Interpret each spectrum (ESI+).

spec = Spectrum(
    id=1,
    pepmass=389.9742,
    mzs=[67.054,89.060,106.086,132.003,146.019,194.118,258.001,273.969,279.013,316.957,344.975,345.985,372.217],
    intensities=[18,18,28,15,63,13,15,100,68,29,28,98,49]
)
Fragments with one fitting formula: 106.086 C4H12NO2+, 89.060 C4H9O2+, 67.054 C5H7+. Formula: undetermined. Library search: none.

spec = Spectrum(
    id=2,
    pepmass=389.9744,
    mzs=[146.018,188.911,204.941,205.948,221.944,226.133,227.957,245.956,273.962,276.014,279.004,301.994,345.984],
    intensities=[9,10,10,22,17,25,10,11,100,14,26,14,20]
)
Reads as inorganic or metal-containing ion. Confidence 0.65.

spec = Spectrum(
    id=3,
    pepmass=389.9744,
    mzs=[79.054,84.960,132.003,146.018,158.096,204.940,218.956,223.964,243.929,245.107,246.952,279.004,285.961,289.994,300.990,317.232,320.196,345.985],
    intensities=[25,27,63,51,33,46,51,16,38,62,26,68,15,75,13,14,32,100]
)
Precursor loses CO2 to 345.985. Fragments with one fitting formula: 158.096 C11H12N+, 79.054 C6H7+. Formula: undetermined. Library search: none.

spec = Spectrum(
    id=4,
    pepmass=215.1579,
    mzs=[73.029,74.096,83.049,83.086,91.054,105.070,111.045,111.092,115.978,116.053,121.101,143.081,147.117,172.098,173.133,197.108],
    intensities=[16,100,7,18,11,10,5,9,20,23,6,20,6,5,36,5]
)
Likely formula C11H22N2S ([M+H]+, ion C11H23N2S+). Confidence 0.70.
Peak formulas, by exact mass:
74.096: C4H12N+
83.086: C6H11+
91.054: C7H7+
105.070: C8H9+
111.092: C6H11N2+
116.053: C5H10NS+ (loss of C6H13N)
121.101: C9H13+ (loss of C2H10N2S)
Structure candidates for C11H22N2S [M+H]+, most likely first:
3-cyclohexyl-1,1-diethylthiourea, CCN(CC)C(=S)NC1CCCCC1 43%
1-butyl-3-cyclohexylthiourea, CCCCNC(=S)NC1CCCCC1 12%
other 45%

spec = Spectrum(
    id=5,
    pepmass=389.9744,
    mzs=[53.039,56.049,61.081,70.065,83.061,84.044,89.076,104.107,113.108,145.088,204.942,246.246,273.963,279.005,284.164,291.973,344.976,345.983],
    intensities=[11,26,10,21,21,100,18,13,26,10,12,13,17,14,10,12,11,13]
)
Precursor loses CO2 to 345.983. Fragments with one fitting formula: 113.108 C6H13N2+, 104.107 C5H14NO+, 84.044 C4H6NO+, 83.061 C4H7N2+, 70.065 C4H8N+, 56.049 C3H6N+, 53.039 C4H5+. Formula: undetermined. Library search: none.

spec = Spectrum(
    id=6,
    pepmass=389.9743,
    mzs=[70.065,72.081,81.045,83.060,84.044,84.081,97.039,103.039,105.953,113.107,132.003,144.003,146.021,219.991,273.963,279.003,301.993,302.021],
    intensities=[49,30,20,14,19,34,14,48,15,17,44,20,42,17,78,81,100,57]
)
Fragments with one fitting formula: 113.107 C6H13N2+, 103.039 C4H7O3+, 97.039 C4H5N2O+, 84.081 C5H10N+, 84.044 C4H6NO+, 83.060 C4H7N2+, 81.045 C4H5N2+, 72.081 C4H10N+, 70.065 C4H8N+. Formula: undetermined. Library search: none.

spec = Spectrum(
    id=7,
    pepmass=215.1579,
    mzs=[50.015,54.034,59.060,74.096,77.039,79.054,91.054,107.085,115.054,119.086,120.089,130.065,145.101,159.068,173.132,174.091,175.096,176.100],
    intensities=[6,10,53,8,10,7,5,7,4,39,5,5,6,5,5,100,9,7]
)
Fragments with one fitting formula: 74.096 C4H12N+, 59.060 C2H7N2+, 54.034 C3H4N+. Formula: undetermined. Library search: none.

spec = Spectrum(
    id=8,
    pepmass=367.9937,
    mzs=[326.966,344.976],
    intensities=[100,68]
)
Reads as inorganic or metal-containing ion. Confidence 0.65.
